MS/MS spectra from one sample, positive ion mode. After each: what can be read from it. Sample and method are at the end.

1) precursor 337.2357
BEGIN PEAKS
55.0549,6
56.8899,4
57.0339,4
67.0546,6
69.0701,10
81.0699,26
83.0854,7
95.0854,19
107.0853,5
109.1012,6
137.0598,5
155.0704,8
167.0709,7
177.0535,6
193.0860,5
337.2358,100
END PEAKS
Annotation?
Ion formula probably C20H33O4+. This spectrum alone may not be enough to confirm it. Confidence 0.71. Elutes at 365 s.
Annotated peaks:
  55.0549: C4H7+
  57.0339: C3H5O+
  67.0546: C5H7+
  69.0701: C5H9+
  81.0699: C6H9+
  83.0854: C6H11+
  95.0854: C7H11+
  107.0853: C8H11+
  109.1012: C8H13+
  137.0598: C8H9O2+
  155.0704: C8H11O3+ (loss of C12H22O)
  167.0709: C9H11O3+ (loss of C11H22O)
  193.0860: C11H13O3+ (loss of C9H20O)
  337.2358: C20H33O4+ precursor

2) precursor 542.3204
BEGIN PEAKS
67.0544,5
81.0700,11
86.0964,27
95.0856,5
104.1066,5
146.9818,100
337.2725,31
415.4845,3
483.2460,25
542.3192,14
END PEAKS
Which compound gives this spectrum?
Probably LPC 18:2, C26H50NO7P, as [M+Na]+. Confidence 0.82. Elutes at 358 s.
Annotated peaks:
  67.0544: C5H7+
  81.0700: C6H9+
  86.0964: C5H12N+
  95.0856: C7H11+
  104.1066: C5H14NO+
  146.9818: C2H5NaO4P+
  542.3192: C26H50NNaO7P+ precursor

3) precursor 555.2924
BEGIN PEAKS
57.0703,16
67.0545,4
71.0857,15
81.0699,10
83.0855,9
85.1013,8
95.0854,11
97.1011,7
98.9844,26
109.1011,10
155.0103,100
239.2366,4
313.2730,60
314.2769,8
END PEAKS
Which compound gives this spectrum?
Probably LPI 16:0, C25H49O12P, as [M+H-H2O]+. Confidence 0.83. Elutes at 362 s.
Annotated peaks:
  57.0703: C4H9+
  71.0857: C5H11+
  81.0699: C6H9+
  83.0855: C6H11+
  85.1013: C6H13+
  95.0854: C7H11+
  97.1011: C7H13+
  98.9844: H4O4P+
  109.1011: C8H13+
  155.0103: C3H8O5P+
  313.2730: C19H37O3+

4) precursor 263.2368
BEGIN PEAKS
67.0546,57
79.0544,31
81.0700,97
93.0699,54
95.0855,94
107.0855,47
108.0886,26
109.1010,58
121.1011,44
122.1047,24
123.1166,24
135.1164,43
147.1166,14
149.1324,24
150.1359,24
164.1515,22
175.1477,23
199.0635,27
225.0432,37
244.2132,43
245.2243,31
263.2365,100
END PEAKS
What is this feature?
Composition C18H31O+; not identified further. Likely class: Fatty Acyls. Confidence 1.00. Elutes at 353 s.
Annotated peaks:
  67.0546: C5H7+ (loss of C13H24O)
  79.0544: C6H7+ (loss of C12H24O)
  81.0700: C6H9+ (loss of C12H22O)
  93.0699: C7H9+ (loss of C11H22O)
  95.0855: C7H11+ (loss of C11H20O)
  107.0855: C8H11+ (loss of C10H20O)
  109.1010: C8H13+ (loss of C10H18O)
  121.1011: C9H13+ (loss of C9H18O)
  123.1166: C9H15+ (loss of C9H16O)
  135.1164: C10H15+ (loss of C8H16O)
  147.1166: C11H15+ (loss of C7H16O)
  149.1324: C11H17+ (loss of C7H14O)
  175.1477: C13H19+ (loss of C5H12O)
  263.2365: C18H31O+ precursor

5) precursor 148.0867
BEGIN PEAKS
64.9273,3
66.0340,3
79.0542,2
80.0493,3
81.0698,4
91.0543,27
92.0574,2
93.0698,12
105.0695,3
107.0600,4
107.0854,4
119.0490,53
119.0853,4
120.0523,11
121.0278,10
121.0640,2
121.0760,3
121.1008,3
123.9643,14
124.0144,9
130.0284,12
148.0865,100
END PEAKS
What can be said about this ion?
Ion C8H10N3+, likely [M+H]+ of C8H9N3; structure open. Elutes at 371 s.

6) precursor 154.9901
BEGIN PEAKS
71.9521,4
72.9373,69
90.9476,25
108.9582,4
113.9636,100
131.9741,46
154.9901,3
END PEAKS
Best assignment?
Reads as inorganic or metal-containing ion. Confidence 0.80. Elutes at 362 s.

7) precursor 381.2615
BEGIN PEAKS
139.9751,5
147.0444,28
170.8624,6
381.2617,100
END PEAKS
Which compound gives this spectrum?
Composition C20H38NaO5+; not identified further. This ion alone may not settle the call. Elutes at 346 s.

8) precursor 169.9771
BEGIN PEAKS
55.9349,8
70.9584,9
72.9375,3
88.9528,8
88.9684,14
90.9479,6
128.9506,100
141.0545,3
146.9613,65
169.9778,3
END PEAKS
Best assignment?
Reads as inorganic or metal-containing ion. Confidence 0.80. Elutes at 355 s.

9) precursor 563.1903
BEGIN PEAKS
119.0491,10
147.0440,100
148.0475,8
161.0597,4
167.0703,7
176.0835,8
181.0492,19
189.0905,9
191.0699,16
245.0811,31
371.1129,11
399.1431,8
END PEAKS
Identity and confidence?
Ion formula probably C31H31O10+. Confidence 0.83. Elutes at 343 s.
Annotated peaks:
  119.0491: C8H7O+
  147.0440: C9H7O2+
  167.0703: C9H11O3+
  181.0492: C9H9O4+
  189.0905: C12H13O2+
  191.0699: C11H11O3+
  245.0811: C14H13O4+
  371.1129: C20H19O7+ (loss of C11H12O3)
  399.1431: C22H23O7+ (loss of C9H8O3)

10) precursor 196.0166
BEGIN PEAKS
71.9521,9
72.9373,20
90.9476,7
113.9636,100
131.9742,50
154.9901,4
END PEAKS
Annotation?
Reads as inorganic or metal-containing ion. Confidence 0.80. Elutes at 372 s.

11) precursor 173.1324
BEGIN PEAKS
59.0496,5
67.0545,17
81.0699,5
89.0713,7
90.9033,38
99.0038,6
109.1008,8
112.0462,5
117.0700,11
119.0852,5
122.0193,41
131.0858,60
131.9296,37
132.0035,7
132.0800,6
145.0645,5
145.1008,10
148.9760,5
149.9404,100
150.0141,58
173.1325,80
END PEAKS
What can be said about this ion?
Ion formula probably C13H17+. Much of the strong signal is not assigned to this ion. Elutes at 356 s.

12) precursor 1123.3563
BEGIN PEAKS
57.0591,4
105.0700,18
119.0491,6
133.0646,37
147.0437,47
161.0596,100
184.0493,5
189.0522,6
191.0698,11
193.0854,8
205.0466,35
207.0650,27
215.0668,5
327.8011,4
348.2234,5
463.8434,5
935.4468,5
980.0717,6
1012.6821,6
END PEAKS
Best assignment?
Ion formula probably C60H60NaO20+. Confidence 0.51. Elutes at 350 s.
Annotated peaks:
  105.0700: C8H9+
  119.0491: C8H7O+
  133.0646: C9H9O+
  147.0437: C9H7O2+
  161.0596: C10H9O2+
  189.0522: C9H10NaO3+
  191.0698: C11H11O3+
  193.0854: C11H13O3+
  205.0466: C9H10NaO4+
  207.0650: C11H11O4+
  215.0668: C11H12NaO3+

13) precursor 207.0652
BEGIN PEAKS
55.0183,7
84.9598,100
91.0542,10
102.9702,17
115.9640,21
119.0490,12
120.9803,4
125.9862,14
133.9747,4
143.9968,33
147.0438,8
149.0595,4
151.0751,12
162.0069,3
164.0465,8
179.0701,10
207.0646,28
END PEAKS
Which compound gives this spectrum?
Ion formula probably C11H11O4+. Much of the strong signal is not assigned to this ion. Elutes at 345 s.

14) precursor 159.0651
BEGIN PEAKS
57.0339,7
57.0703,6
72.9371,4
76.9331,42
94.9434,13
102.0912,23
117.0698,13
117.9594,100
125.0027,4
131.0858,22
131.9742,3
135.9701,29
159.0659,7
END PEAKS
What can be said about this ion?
Reads as inorganic or metal-containing ion. This scan alone may not settle the call. Confidence 0.78. Elutes at 350 s.

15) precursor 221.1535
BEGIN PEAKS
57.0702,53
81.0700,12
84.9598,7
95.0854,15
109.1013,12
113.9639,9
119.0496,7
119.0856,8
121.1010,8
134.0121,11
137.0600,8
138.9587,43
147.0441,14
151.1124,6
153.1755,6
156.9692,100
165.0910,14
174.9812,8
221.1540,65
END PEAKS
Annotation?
Composition C14H21O2+; not identified further. Elutes at 368 s.

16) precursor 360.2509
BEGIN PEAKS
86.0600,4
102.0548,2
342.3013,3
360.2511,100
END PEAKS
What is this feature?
Tentatively the lipid NAE 18:3;O (C20H35NO3, [M+Na]+). This ion alone may not settle the call. Confidence 0.60. Elutes at 347 s.
Annotated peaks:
  86.0600: C4H8NO+
  102.0548: C4H8NO2+
  360.2511: C20H35NNaO3+ precursor

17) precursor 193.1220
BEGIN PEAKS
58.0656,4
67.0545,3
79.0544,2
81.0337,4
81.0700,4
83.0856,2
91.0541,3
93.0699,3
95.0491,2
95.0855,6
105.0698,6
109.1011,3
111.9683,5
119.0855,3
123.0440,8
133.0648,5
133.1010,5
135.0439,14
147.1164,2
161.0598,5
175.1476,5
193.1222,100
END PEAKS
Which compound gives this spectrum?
Ion C12H17O2+, likely [M+H]+ of C12H16O2; structure open. Confidence 0.83. Elutes at 359 s.
Annotated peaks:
  67.0545: C5H7+ (loss of C7H10O2)
  79.0544: C6H7+ (loss of C6H10O2)
  81.0337: C5H5O+ (loss of C7H12O)
  81.0700: C6H9+ (loss of C6H8O2)
  83.0856: C6H11+ (loss of C6H6O2)
  91.0541: C7H7+ (loss of C5H10O2)
  93.0699: C7H9+ (loss of C5H8O2)
  95.0491: C6H7O+ (loss of C6H10O)
  95.0855: C7H11+ (loss of C5H6O2)
  105.0698: C8H9+ (loss of C4H8O2)
  109.1011: C8H13+ (loss of C4H4O2)
  119.0855: C9H11+ (loss of C3H6O2)
  123.0440: C7H7O2+ (loss of C5H10)
  133.0648: C9H9O+ (loss of C3H8O)
  133.1010: C10H13+ (loss of C2H4O2)
  135.0439: C8H7O2+ (loss of C4H10)
  147.1164: C11H15+ (loss of CH2O2)
  193.1222: C12H17O2+ precursor

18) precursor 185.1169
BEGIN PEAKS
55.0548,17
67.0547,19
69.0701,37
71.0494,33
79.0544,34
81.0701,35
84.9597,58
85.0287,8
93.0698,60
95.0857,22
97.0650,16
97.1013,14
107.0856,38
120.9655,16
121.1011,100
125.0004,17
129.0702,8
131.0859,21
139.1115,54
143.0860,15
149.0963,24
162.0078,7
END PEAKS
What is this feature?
Ion C10H17O3+, likely [M+H]+ of C10H16O3; structure open. Confidence 0.73. Elutes at 357 s.
Structure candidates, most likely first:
  Sebacic acid, O=C(O)CCCCCCCCC(=O)O as [M+H-H2O]+: 0.07
  oxacycloundecane-2,3-dione, O=C1CCCCCCCCOC1=O as [M+H]+: 0.07
  9-methyloxecane-2,8-dione, CC1COC(=O)CCCCCC1=O as [M+H]+: 0.05
  oxacycloundecane-2,11-dione, O=C1CCCCCCCCC(=O)O1 as [M+H]+: 0.04
  3-pentyloxane-2,6-dione, CCCCCC1CCC(=O)OC1=O as [M+H]+: 0.03
  none of these: 0.74
Annotated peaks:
  55.0548: C4H7+ (loss of C6H10O3)
  67.0547: C5H7+ (loss of C5H10O3)
  69.0701: C5H9+ (loss of C5H8O3)
  71.0494: C4H7O+ (loss of C6H10O2)
  79.0544: C6H7+ (loss of C4H10O3)
  81.0701: C6H9+ (loss of C4H8O3)
  85.0287: C4H5O2+ (loss of C6H12O)
  93.0698: C7H9+ (loss of C3H8O3)
  95.0857: C7H11+ (loss of C3H6O3)
  97.0650: C6H9O+ (loss of C4H8O2)
  97.1013: C7H13+ (loss of C3H4O3)
  107.0856: C8H11+ (loss of C2H6O3)
  121.1011: C9H13+ (loss of CH2O2 + H2O)
  131.0859: C10H11+ (loss of 3 H2O)
  139.1115: C9H15O+ (loss of CH2O2)
  149.0963: C10H13O+ (loss of 2 H2O)

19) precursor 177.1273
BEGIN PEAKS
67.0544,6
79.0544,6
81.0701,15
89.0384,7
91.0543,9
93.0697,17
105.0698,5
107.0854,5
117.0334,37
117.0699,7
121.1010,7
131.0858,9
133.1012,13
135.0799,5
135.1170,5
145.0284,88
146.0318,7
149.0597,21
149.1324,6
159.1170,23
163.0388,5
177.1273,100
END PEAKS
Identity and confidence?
Composition C12H17O+; not identified further. Elutes at 344 s.

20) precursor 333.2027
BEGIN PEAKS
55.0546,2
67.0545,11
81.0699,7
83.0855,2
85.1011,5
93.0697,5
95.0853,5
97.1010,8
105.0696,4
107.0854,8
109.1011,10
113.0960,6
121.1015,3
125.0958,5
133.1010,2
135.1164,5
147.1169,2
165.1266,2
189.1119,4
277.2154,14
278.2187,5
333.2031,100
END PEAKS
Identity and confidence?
Ion C18H30NaO4+, likely [M+Na]+ of C18H30O4; structure open. This scan alone may not settle the call. Confidence 0.77. Elutes at 353 s.
Annotated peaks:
  55.0546: C4H7+
  67.0545: C5H7+
  81.0699: C6H9+
  83.0855: C6H11+
  85.1011: C6H13+
  93.0697: C7H9+
  95.0853: C7H11+
  97.1010: C7H13+
  105.0696: C8H9+
  107.0854: C8H11+
  109.1011: C8H13+
  113.0960: C7H13O+
  121.1015: C9H13+
  125.0958: C8H13O+
  133.1010: C10H13+
  135.1164: C10H15+ (loss of C8H15NaO4)
  147.1169: C11H15+ (loss of C7H15NaO4)
  165.1266: C11H17O+ (loss of C7H13NaO3)
  189.1119: C9H17O4+ (loss of C9H13Na)
  333.2031: C18H30NaO4+ precursor

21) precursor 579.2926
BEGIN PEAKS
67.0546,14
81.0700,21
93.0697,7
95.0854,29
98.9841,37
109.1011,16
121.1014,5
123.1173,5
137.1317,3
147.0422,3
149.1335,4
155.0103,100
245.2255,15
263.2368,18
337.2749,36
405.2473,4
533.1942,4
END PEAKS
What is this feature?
Ion formula probably C27H48O11P+. Likely class: Glycerophospholipids. Confidence 0.81. Elutes at 350 s.
Annotated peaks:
  67.0546: C5H7+
  81.0700: C6H9+
  93.0697: C7H9+
  95.0854: C7H11+
  98.9841: H4O4P+
  109.1011: C8H13+
  121.1014: C9H13+
  123.1173: C9H15+
  155.0103: C3H8O5P+
  245.2255: C18H29+
  263.2368: C18H31O+

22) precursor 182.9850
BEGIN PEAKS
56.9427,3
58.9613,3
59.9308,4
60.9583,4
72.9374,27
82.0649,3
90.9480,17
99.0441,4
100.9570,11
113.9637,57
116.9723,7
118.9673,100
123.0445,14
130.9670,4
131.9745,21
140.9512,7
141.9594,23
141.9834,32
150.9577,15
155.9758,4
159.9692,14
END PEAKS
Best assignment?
Reads as inorganic or metal-containing ion. Confidence 0.80. Elutes at 350 s.

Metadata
Source given for the study: C57BL/6N
Acquired on: Q Exactive
Extract: methanol-water (1:1)
Latitude and longitude as deposited: 42.06 N, 87.67 W
Material: rodent bedding
Method: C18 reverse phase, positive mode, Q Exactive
Time: post stress
Project: ONR Primary - Stool
